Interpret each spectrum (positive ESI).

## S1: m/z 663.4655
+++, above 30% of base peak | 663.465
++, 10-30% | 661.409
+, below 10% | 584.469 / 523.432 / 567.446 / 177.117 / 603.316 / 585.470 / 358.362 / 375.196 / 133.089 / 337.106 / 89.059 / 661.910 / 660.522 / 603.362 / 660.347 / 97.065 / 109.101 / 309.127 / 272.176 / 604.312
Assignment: Ion formula probably C33H68NaO11+. Another ion of the same compound would help confirm this. tR 7.0 min.

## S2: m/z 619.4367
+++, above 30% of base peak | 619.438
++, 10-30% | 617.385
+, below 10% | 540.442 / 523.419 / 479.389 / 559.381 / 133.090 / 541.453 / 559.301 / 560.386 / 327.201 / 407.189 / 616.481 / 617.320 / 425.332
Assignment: Ion formula C31H64NaO10+; adduct and structure open. Another ion of the same compound would help confirm this. tR 7.0 min.

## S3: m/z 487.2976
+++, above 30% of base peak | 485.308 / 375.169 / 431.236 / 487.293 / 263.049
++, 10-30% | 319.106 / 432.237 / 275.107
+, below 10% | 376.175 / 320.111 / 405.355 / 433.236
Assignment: Ion formula probably C29H44O4P+. This scan alone may not settle the call. tR 7.0 min.

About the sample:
Organism or sample type: Homo sapiens
Instrument: maXis
Study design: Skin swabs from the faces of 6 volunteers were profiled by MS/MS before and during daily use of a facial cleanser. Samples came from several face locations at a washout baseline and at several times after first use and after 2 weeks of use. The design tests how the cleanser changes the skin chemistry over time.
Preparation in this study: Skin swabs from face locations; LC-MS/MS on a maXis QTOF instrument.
This injection: treatment: Colgate facial cleanser; time: day 1, 0 hours after first use; material: facial skin swab
Dataset: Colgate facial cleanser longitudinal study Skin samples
